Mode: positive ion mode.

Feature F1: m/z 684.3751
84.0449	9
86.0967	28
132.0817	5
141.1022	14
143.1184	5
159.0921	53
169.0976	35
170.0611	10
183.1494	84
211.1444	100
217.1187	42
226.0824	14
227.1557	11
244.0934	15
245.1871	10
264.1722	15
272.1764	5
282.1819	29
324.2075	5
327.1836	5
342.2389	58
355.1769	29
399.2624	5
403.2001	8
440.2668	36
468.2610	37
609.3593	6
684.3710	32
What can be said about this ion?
Low-mass fragments fit 159.0921 C10H11N2+, 86.0967 C5H12N+, 84.0449 C4H6NO+. Often a marker: 159.0921 (tryptophan immonium), 86.0967 (leucine or isoleucine immonium); isomers are possible. Observed at 4.9 min.

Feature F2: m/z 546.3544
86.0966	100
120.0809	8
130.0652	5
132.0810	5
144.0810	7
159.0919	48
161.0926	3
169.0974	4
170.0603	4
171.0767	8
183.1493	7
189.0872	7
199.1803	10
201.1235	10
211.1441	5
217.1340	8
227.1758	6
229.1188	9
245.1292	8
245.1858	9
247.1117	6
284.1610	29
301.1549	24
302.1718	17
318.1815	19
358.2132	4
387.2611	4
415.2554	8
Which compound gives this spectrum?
Ranked ion formulas (unconfirmed): C30H48N3O6+ 0.32. Low-mass fragments fit 171.0767 C7H11N2O3+, 159.0919 C10H11N2+, 144.0810 C10H10N+, 130.0652 C9H8N+, 120.0809 C8H10N+, 86.0966 C5H12N+. Often a marker: 159.0919 (tryptophan immonium), 86.0966 (leucine or isoleucine immonium); isomers are possible. Observed at 5.0 min.

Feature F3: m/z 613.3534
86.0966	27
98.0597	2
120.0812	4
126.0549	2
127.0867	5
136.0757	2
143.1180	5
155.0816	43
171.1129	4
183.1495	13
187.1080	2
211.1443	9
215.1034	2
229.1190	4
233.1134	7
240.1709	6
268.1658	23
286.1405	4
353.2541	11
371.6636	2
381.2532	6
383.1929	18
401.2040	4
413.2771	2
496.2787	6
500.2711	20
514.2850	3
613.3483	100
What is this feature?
Low-mass fragments fit 120.0812 C8H10N+, 86.0966 C5H12N+. Often a marker: 86.0966 (leucine or isoleucine immonium); isomers are possible. Observed at 4.9 min.

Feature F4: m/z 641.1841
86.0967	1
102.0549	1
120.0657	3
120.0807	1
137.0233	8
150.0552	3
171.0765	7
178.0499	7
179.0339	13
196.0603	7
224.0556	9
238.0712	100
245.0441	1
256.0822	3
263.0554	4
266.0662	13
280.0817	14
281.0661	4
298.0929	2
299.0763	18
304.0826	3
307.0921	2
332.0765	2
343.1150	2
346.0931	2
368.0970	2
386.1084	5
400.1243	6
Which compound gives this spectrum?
Ranked ion formulas (unconfirmed): C27H33N2O16+ 0.30. Low-mass fragments fit 171.0765 C7H11N2O3+. Observed at 4.8 min.

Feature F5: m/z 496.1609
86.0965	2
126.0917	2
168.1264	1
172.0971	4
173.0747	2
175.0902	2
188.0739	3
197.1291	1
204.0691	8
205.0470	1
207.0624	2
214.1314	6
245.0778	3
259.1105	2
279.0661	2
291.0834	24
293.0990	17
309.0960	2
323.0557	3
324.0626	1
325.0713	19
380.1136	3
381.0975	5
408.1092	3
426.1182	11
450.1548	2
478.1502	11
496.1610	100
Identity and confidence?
Losses from the precursor: H2O to 478.1502. Low-mass fragments fit 172.0971 C8H14NO3+, 126.0917 C7H12NO+, 86.0965 C5H12N+. Observed at 5.0 min.

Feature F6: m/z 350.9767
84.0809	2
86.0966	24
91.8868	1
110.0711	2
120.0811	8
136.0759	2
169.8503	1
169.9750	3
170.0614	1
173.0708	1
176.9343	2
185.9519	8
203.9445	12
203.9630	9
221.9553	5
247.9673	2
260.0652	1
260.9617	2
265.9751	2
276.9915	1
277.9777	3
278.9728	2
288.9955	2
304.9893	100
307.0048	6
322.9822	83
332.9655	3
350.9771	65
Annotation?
Ranked ion formulas (unconfirmed): C9H7N2O11S+ 0.24. Losses from the precursor: CO to 322.9822. Low-mass fragments fit 120.0811 C8H10N+, 86.0966 C5H12N+. Often a marker: 86.0966 (leucine or isoleucine immonium); isomers are possible. Observed at 4.8 min.

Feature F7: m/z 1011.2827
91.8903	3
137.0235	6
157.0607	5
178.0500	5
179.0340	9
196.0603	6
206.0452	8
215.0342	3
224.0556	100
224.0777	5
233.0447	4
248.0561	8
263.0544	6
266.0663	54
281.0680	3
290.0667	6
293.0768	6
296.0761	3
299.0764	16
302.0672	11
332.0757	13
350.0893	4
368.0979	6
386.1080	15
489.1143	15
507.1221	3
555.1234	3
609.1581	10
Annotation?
[M+NH4]+ of C42H47N3O25; best candidate, uncertain: diglucosyl-enterobactin, O=C(NC1COC(=O)C(NC(=O)c2cc(C3OC(CO)C(O)C(O)C3O)cc(O)c2O)COC(=O)C(NC(=O)c2cc(C3OC(CO)C(O)C(O)C3O)cc(O)c2O)COC1=O)c1cccc(O)c1O. (p = 0.51). Observed at 4.8 min.
Candidates for C42H47N3O25 [M+NH4]+, with the chance of each: diglucosyl-enterobactin, O=C(NC1COC(=O)C(NC(=O)c2cc(C3OC(CO)C(O)C(O)C3O)cc(O)c2O)COC(=O)C(NC(=O)c2cc(C3OC(CO)C(O)C(O)C3O)cc(O)c2O)COC1=O)c1cccc(O)c1O: 0.51 | none of these: 0.49
Fragment ions: 137.0235 C7H5O3+ | 157.0607 C6H9N2O3+ | 178.0500 C9H8NO3+ | 179.0340 C9H7O4+ | 196.0603 C9H10NO4+ | 206.0452 C10H8NO4+ | 224.0556 C10H10NO5+ | 224.0777 C7H14NO7+ | 248.0561 C12H10NO5+ | 263.0544 C13H11O6+ | 266.0663 C12H12NO6+ | 290.0667 C14H12NO6+ | 293.0768 C13H13N2O6+ | 302.0672 C15H12NO6+ | 368.0979 C16H18NO9+ | 386.1080 C16H20NO10+

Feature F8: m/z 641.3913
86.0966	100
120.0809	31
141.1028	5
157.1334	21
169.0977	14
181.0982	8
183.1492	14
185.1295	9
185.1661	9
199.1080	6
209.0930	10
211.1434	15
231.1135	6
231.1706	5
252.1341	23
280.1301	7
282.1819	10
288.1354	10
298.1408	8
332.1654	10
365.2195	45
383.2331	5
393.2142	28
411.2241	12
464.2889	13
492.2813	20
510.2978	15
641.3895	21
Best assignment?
Low-mass fragments fit 120.0809 C8H10N+, 86.0966 C5H12N+. Often a marker: 120.0809 (phenylalanine immonium), 86.0966 (leucine or isoleucine immonium); isomers are possible. Observed at 5.0 min.

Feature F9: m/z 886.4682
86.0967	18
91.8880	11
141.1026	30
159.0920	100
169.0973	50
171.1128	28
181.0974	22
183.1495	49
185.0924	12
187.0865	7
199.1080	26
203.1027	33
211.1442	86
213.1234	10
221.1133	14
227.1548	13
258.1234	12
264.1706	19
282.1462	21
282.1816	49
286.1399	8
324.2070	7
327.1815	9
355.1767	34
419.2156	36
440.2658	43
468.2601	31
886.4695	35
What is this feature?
Ion C42H64N9O12+, likely [M+H]+ of C42H63N9O12; structure open. (p = 0.74). Observed at 4.8 min.
Fragment ions: 86.0967 C5H12N+ | 141.1026 C7H13N2O+ | 159.0920 C10H11N2+ | 169.0973 C8H13N2O2+ | 171.1128 C8H15N2O2+ | 181.0974 C9H13N2O2+ | 183.1495 C10H19N2O+ | 185.0924 C8H13N2O3+ | 187.0865 C11H11N2O+ | 199.1080 C9H15N2O3+ | 203.1027 C8H15N2O4+ | 211.1442 C11H19N2O2+ | 213.1234 C10H17N2O3+ | 221.1133 C8H17N2O5+ | 227.1548 C15H19N2+ | 258.1234 C14H16N3O2+ | 264.1706 C14H22N3O2+ | 282.1816 C14H24N3O3+ | 324.2070 C20H26N3O+ | 886.4695 C42H64N9O12+ precursor

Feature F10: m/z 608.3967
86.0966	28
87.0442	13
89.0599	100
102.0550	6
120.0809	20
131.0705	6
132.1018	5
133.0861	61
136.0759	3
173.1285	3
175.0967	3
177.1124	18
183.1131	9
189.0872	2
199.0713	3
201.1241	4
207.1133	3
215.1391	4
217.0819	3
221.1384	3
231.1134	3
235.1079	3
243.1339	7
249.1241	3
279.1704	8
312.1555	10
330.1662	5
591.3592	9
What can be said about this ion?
Low-mass fragments fit 131.0705 C6H11O3+, 120.0809 C8H10N+, 102.0550 C4H8NO2+, 89.0599 C4H9O2+, 87.0442 C4H7O2+, 86.0966 C5H12N+. Often a marker: 120.0809 (phenylalanine immonium), 89.0599 (polyethylene glycol unit), 86.0966 (leucine or isoleucine immonium); isomers are possible. Observed at 4.9 min.

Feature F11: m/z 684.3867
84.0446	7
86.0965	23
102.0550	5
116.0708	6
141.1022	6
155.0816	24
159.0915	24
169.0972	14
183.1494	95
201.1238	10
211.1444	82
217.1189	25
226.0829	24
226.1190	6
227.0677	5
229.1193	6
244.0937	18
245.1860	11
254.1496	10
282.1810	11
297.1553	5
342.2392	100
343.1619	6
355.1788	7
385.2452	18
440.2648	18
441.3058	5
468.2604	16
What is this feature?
Low-mass fragments fit 159.0915 C10H11N2+, 116.0708 C5H10NO2+, 86.0965 C5H12N+, 84.0446 C4H6NO+. Often a marker: 159.0915 (tryptophan immonium), 86.0965 (leucine or isoleucine immonium); isomers are possible. Observed at 4.9 min.

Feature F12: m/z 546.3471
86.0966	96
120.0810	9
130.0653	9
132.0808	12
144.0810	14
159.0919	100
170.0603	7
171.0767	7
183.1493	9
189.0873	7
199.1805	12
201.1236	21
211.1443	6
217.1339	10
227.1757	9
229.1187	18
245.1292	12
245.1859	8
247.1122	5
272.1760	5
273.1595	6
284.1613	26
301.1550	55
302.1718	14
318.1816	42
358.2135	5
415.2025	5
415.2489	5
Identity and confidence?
Low-mass fragments fit 171.0767 C7H11N2O3+, 159.0919 C10H11N2+, 144.0810 C10H10N+, 132.0808 C9H10N+, 130.0653 C9H8N+, 120.0810 C8H10N+, 86.0966 C5H12N+. Often a marker: 159.0919 (tryptophan immonium), 86.0966 (leucine or isoleucine immonium); isomers are possible. Observed at 5.0 min.

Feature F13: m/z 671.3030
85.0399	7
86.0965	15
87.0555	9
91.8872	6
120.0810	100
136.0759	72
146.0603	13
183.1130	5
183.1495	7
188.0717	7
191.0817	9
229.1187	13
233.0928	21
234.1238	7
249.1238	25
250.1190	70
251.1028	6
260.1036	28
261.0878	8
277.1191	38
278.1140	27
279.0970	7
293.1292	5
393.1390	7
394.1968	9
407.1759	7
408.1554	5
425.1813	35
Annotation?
Ion C32H43N6O10+, likely [M+H]+ of C32H42N6O10; structure open. (p = 0.85). Observed at 4.8 min.
Candidates for C32H42N6O10 [M+H]+, with the chance of each: CC(C)C(NC(=O)C(CCC(=O)O)NC(=O)C(Cc1ccccc1)NC(=O)C(Cc1ccc(O)cc1)NC(=O)C(N)CC(N)=O)C(=O)O (in silico): 0.17 | none of these: 0.83
Fragment ions: 85.0399 C3H5N2O+ | 86.0965 C5H12N+ | 87.0555 C3H7N2O+ | 120.0810 C8H10N+ | 136.0759 C8H10NO+ | 146.0603 C9H8NO+ | 183.1130 C9H15N2O2+ | 183.1495 C10H19N2O+ | 188.0717 C11H10NO2+ | 191.0817 C10H11N2O2+ | 233.0928 C12H13N2O3+ | 234.1238 C12H16N3O2+ | 249.1238 C13H17N2O3+ | 250.1190 C12H16N3O3+ | 251.1028 C12H15N2O4+ | 260.1036 C13H14N3O3+ | 278.1140 C13H16N3O4+ | 279.0970 C13H15N2O5+ | 293.1292 C18H17N2O2+ | 394.1968 C19H28N3O6+ | 407.1759 C15H27N4O9+ | 408.1554 C22H22N3O5+

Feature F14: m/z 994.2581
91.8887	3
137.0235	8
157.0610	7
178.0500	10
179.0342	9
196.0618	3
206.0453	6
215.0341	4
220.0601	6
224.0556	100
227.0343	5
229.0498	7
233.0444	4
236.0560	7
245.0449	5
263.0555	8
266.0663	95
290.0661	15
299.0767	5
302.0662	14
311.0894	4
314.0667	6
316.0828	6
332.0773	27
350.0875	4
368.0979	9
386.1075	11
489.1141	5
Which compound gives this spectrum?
Tentatively diglucosyl-enterobactin, O=C(NC1COC(=O)C(NC(=O)c2cc(C3OC(CO)C(O)C(O)C3O)cc(O)c2O)COC(=O)C(NC(=O)c2cc(C3OC(CO)C(O)C(O)C3O)cc(O)c2O)COC1=O)c1cccc(O)c1O or a related isomer (C42H47N3O25, [M+H]+). (p = 0.51). Observed at 4.9 min.
Candidates for C42H47N3O25 [M+H]+, with the chance of each: diglucosyl-enterobactin, O=C(NC1COC(=O)C(NC(=O)c2cc(C3OC(CO)C(O)C(O)C3O)cc(O)c2O)COC(=O)C(NC(=O)c2cc(C3OC(CO)C(O)C(O)C3O)cc(O)c2O)COC1=O)c1cccc(O)c1O: 0.21 | none of these: 0.79
Fragment ions: 137.0235 C7H5O3+ | 157.0610 C6H9N2O3+ | 178.0500 C9H8NO3+ | 179.0342 C9H7O4+ | 206.0453 C10H8NO4+ | 220.0601 C11H10NO4+ | 224.0556 C10H10NO5+ | 227.0343 C13H7O4+ | 229.0498 C13H9O4+ | 233.0444 C12H9O5+ | 236.0560 C11H10NO5+ | 245.0449 C13H9O5+ | 263.0555 C13H11O6+ | 266.0663 C12H12NO6+ | 290.0661 C14H12NO6+ | 299.0767 C13H15O8+ | 302.0662 C15H12NO6+ | 314.0667 C16H12NO6+ | 316.0828 C16H14NO6+ | 332.0773 C16H14NO7+ | 368.0979 C16H18NO9+ | 386.1075 C16H20NO10+

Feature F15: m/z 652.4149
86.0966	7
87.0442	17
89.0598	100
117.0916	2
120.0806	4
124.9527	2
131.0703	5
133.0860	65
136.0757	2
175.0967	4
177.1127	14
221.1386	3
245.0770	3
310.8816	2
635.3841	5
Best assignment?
Tentative composition C28H62NO15+. Class: Organooxygen compounds. (p = 0.90). Observed at 5.0 min.
Fragment ions: 87.0442 C4H7O2+ | 89.0598 C4H9O2+ | 131.0703 C6H11O3+ | 133.0860 C6H13O3+ | 175.0967 C8H15O4+ | 177.1127 C8H17O4+ | 635.3841 C28H59O15+ (loss of NH3)

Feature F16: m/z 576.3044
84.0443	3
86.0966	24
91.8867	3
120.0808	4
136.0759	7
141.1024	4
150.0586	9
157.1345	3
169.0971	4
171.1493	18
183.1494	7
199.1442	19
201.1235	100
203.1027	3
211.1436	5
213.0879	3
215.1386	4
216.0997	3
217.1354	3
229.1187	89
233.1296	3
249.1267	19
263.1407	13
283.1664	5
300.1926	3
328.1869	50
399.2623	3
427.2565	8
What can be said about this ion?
Ion C28H42N5O8+, likely [M+H]+ of C28H41N5O8; structure open. This scan alone may not settle the call. (p = 0.71). Observed at 4.8 min.
Fragment ions: 86.0966 C5H12N+ | 120.0808 C8H10N+ | 136.0759 C8H10NO+ | 171.1493 C9H19N2O+ | 183.1494 C10H19N2O+ | 199.1442 C10H19N2O2+ | 201.1235 C9H17N2O3+ | 211.1436 C11H19N2O2+ | 229.1187 C10H17N2O4+ | 249.1267 C18H17O+ | 263.1407 C14H19N2O3+ | 283.1664 C14H23N2O4+ | 328.1869 C15H26N3O5+ | 427.2565 C20H35N4O6+

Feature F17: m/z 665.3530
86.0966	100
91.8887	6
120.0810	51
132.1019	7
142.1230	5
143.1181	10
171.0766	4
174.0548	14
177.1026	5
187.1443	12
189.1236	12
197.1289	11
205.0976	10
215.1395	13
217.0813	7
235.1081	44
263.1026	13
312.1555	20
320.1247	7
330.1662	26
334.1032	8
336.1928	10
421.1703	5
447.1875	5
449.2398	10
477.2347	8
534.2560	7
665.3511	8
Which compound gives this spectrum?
Low-mass fragments fit 143.1181 C7H15N2O+, 142.1230 C8H16NO+, 120.0810 C8H10N+, 86.0966 C5H12N+. Often a marker: 120.0810 (phenylalanine immonium), 86.0966 (leucine or isoleucine immonium); isomers are possible. Observed at 5.0 min.

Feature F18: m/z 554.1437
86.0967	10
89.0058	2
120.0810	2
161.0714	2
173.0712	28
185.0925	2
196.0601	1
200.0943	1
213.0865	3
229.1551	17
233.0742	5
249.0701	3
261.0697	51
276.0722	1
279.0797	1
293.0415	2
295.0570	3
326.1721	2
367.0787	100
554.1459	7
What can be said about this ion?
Ranked ion formulas (unconfirmed): C23H28N3O11S+ 0.10. Low-mass fragments fit 86.0967 C5H12N+. Observed at 4.9 min.

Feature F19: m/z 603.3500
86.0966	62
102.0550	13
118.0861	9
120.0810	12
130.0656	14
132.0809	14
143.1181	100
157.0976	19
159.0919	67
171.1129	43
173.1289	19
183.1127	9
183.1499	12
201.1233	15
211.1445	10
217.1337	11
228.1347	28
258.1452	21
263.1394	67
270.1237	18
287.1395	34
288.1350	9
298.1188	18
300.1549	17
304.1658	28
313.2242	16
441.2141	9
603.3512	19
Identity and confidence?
Low-mass fragments fit 159.0919 C10H11N2+, 157.0976 C7H13N2O2+, 143.1181 C7H15N2O+, 132.0809 C9H10N+, 130.0656 C9H8N+, 120.0810 C8H10N+, 118.0861 C5H12NO2+, 102.0550 C4H8NO2+, 86.0966 C5H12N+. Often a marker: 159.0919 (tryptophan immonium), 86.0966 (leucine or isoleucine immonium); isomers are possible. Observed at 5.0 min.

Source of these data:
Sample origin: Escherichia coli
Mass spectrometer: Q Exactive
Preparation in this study: Culture extracts and standards analysed by LC-MS on a Q Exactive, native mode or chelomics mode with post-column metal (Fe, Cu, Zn) addition.
Sample: treatment: domoic acid; method: chelomics with zinc; strain: Nissle; material: culture extract
Study: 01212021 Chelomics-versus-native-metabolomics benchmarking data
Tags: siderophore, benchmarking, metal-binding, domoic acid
